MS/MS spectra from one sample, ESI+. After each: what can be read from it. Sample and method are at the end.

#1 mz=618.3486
{55.0547, 18} C4H7+
{83.0497, 5} C5H7O+
{101.0599, 26} C5H9O2+
{111.0442, 58} C6H7O2+
{129.0547, 76} C6H9O3+
{147.0654, 29} C6H11O4+
{183.1018, 33} C10H15O3+
{201.1124, 100} C10H17O4+
{255.1597, 13} C14H23O4+
{329.1601, 6} C16H25O7+
{383.2097, 7}
{401.2154, 12}
-> [M+NH4]+ of C30H48O12, probably (AA-BD)3 cyclic, O=C1CCCCC(=O)OCCCCOC(=O)CCCCC(=O)OCCCCOC(=O)CCCCC(=O)OCCCCO1. Likely class: Carboxylic acids and derivatives. RT = 5.3 min.
Structure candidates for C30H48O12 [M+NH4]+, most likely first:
  0.81 (AA-BD)3 cyclic, O=C1CCCCC(=O)OCCCCOC(=O)CCCCC(=O)OCCCCOC(=O)CCCCC(=O)OCCCCO1
  0.19 none of these

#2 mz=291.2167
{57.0340, 100} C3H5O+
{59.0497, 22} C3H7O+
{81.0702, 8} C6H9+
{99.0805, 10} C6H11O+
{115.0755, 13} C6H11O2+
{157.1226, 15} C9H17O2+
-> [M+H]+ of C15H30O5; a weak lead is C=CCOCC(C)OCC(C)OCC(C)OCC(C)O or something close to it. RT = 3.8 min.
Structure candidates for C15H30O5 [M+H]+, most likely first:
  0.40 C=CCOCC(C)OCC(C)OCC(C)OCC(C)O
  0.18 2-[2-[2-(2-prop-2-enoxypropoxy)propoxy]propoxy]propan-1-ol, C=CCOC(C)COC(C)COC(C)COC(C)CO
  0.42 none of these

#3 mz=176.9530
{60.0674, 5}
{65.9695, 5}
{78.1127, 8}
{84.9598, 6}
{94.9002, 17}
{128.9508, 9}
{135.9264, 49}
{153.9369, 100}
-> Likely inorganic or metal-containing ion. RT = 10.3 min

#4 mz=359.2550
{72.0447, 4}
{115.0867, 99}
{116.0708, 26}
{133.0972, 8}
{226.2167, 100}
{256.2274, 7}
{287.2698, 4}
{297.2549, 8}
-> By mass alone: 133.0972 C5H13N2O2+, 116.0708 C5H10NO2+, 115.0867 C5H11N2O+. Candidate ion formulas, none certain: C18H35N2O5+ (score 0.11, explains 82%). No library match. RT = 4.2 min

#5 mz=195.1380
{67.0547, 25} C5H7+
{79.0545, 18} C6H7+
{81.0699, 46} C6H9+
{93.0702, 41} C7H9+
{95.0492, 71} C6H7O+
{95.0856, 16} C7H11+
{107.0855, 23} C8H11+ loss of C4H8O2
{111.0806, 16} C7H11O+ loss of C5H8O
{135.1168, 26} C10H15+ loss of C2H4O2
{137.0963, 18} C9H13O+ loss of C3H6O
{149.0598, 19}
{149.1324, 17} C11H17+ loss of CH2O2
{159.1170, 18} C12H15+ loss of 2 H2O
{167.0706, 100}
-> Ion formula C12H19O2+; adduct and structure open. RT = 4.8 min

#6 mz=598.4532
{59.0498, 6} C3H7O+
{89.0602, 11} C4H9O2+
{133.0860, 8} C6H13O3+
{255.2321, 100} C16H31O2+
{313.1402, 12}
-> [M+NH4]+ of C30H60O10; probably CCCCCCCCCCCCCC(=O)OCCOCCOCCOCCOCCOCCOCCOCCO or a near isomer. Likely class: Fatty Acyls. RT = 6.2 min.
Structure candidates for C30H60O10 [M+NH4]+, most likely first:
  0.70 CCCCCCCCCCCCCC(=O)OCCOCCOCCOCCOCCOCCOCCOCCO
  0.30 none of these

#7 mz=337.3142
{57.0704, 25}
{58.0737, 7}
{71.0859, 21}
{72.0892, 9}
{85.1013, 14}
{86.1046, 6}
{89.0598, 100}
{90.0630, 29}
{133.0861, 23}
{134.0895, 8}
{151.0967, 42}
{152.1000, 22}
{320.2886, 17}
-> [M+NH4]+ of C18H38O4; a weak lead is Triethylene Glycol Monododecyl Ether, CCCCCCCCCCCCOCCOCCOCCO or something close to it. Likely class: Organooxygen compounds. The selected precursor is its M+1 isotope peak. RT = 5.2 min

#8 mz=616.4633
{57.0340, 7} C3H5O+
{59.0497, 100} C3H7O+
{115.0755, 5} C6H11O2+
{117.0909, 28} C6H13O2+
{161.9322, 5}
{175.1331, 10} C9H19O3+
{261.9131, 6}
{450.9930, 6}
-> [M+NH4]+ of C30H62O11, probably PPG (10), CC(O)COC(C)COC(C)COC(C)COC(C)COC(C)COC(C)COC(C)COC(C)COC(C)CO. Likely class: Organooxygen compounds. RT = 4.4 min.
Structure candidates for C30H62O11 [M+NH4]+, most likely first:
  0.81 PPG (10), CC(O)COC(C)COC(C)COC(C)COC(C)COC(C)COC(C)COC(C)COC(C)COC(C)CO
  0.06 CC(O)COC(C)COC(C)COC(C)COC(C)COCC(C)OCC(C)OCC(C)OCC(C)OCC(C)O
  0.13 none of these

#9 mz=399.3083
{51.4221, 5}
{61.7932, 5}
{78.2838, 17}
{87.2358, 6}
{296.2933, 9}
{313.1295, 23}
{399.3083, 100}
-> Ion formula C21H44NaO5+; adduct and structure open. Another ion of the same compound would help confirm this. RT = 6.3 min

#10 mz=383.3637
{60.0882, 6}
{109.1008, 7} C8H13+
{109.9155, 5}
{313.1185, 6}
{313.1508, 17}
{322.2754, 4}
{322.3104, 100} C21H40NO+ loss of C2H7NO
-> Best ion formula, uncertain: C23H47N2O2+. RT = 5.6 min.
Structure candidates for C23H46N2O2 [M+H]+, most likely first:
  0.42 CCCCCCCCC=CCCCCCCCC(=O)NCCC[N+](C)(C)[O-]
  0.58 none of these

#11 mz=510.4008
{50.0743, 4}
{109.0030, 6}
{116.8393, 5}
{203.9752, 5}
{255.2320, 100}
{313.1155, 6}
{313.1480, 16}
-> Candidate ion formulas, none certain: C26H56NO8+ (score 0.08, explains 37%). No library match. RT = 6.2 min

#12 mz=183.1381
{81.0701, 91} C6H9+
{95.0493, 94} C6H7O+ loss of C5H12O
{95.0856, 70} C7H11+ loss of C4H8O2
{97.0649, 31} C6H9O+ loss of C5H10O
{119.0855, 57} C9H11+ loss of C2H8O2
{121.1014, 33} C9H13+ loss of C2H6O2
{123.0441, 100}
{123.0806, 82} C8H11O+ loss of C3H8O
{123.1171, 46} C9H15+ loss of C2H4O2
{125.0599, 65} C7H9O2+ loss of C4H10
{137.0963, 57} C9H13O+ loss of C2H6O
{147.1169, 52} C11H15+ loss of 2 H2O
{155.0708, 36}
{165.0909, 54}
-> Ion formula C11H19O2+; adduct and structure open. RT = 3.8 min

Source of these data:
Organism or sample type: Homo sapiens
MS platform: Q Exactive
This injection: material: skin swab
Project: Pharm vs Control Skin study
